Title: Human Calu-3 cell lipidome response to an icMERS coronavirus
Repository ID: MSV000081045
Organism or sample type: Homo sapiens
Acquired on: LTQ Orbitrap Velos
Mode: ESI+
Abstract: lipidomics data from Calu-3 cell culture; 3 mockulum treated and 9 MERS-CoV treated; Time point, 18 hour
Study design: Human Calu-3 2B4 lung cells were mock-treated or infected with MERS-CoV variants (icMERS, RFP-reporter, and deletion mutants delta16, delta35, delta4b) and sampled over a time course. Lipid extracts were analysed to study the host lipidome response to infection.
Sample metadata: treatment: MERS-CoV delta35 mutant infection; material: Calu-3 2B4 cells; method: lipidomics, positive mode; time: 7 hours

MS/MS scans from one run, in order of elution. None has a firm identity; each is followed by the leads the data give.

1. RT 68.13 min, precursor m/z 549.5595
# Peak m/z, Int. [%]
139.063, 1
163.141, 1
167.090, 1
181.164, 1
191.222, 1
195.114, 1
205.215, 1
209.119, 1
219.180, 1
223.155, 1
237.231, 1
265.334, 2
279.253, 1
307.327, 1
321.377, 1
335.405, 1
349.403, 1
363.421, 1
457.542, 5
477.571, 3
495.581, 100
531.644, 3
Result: Ion formula probably C37H73O2+. A better scan would help confirm this. Some main peaks are unassigned, so the spectrum may be mixed.

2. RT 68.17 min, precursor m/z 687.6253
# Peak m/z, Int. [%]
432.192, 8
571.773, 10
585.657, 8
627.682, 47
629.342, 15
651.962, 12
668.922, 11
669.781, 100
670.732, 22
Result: Likely inorganic or metal-containing ion. (p = 0.65)

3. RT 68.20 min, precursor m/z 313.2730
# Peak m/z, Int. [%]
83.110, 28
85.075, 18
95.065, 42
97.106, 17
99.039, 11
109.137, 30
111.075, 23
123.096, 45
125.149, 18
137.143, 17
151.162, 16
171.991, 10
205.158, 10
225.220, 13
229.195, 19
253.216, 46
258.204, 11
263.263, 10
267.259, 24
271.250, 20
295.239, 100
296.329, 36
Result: Ion formula probably C19H37O3+. Some main peaks are unassigned, so the spectrum may be mixed.

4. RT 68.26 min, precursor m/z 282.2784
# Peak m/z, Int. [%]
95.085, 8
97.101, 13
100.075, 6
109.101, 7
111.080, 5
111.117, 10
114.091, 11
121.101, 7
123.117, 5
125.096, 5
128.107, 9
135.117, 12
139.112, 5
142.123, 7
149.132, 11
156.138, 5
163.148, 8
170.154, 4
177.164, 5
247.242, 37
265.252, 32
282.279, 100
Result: Tentatively the lipid FA 18:1 amide (C18H35NO, [M+H]+). (p = 0.61).
Peak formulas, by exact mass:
  95.085 C7H11+
  97.101 C7H13+
  100.075 C5H10NO+
  109.101 C8H13+
  111.080 C7H11O+
  111.117 C8H15+
  114.091 C6H12NO+
  121.101 C9H13+
  123.117 C9H15+
  125.096 C8H13O+
  128.107 C7H14NO+
  135.117 C10H15+
  139.112 C9H15O+
  142.123 C8H16NO+
  149.132 C11H17+
  156.138 C9H18NO+
  170.154 C10H20NO+
  247.242 C18H31+ (H2O + NH3 lost)
  265.252 C18H33O+ (NH3 lost)
  282.279 precursor

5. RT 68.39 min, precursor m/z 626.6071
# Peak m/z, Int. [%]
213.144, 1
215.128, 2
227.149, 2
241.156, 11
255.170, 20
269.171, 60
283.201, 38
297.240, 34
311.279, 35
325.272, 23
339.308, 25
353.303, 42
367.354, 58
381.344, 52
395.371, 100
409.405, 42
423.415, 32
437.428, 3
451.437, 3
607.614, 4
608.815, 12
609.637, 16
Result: Ion formula probably C39H80NO4+. Some main peaks are unassigned, so the spectrum may be mixed.

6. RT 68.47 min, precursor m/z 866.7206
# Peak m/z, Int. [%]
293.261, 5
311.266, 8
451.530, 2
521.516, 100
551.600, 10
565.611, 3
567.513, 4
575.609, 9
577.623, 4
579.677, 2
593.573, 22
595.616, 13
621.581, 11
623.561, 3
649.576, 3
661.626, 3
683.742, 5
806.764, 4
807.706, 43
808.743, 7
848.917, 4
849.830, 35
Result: Ion formula probably C55H96NO6+. (p = 0.89).
Peak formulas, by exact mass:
  595.616 C43H79+
  621.581 C40H77O4+
  807.706 C53H93NO4+•

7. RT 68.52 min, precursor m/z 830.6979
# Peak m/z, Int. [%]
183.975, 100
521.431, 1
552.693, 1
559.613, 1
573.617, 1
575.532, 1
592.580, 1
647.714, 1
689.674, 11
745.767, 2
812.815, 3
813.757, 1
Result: Ion formula probably C48H97NO7P+. A better scan would help confirm this. Some main peaks are unassigned, so the spectrum may be mixed.

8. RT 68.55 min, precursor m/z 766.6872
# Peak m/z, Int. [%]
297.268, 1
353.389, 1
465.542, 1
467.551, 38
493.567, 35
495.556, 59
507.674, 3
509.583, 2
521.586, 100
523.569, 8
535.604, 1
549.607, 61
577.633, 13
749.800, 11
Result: Ion formula C47H92NO6+; adduct and structure open. A better scan would help confirm this.
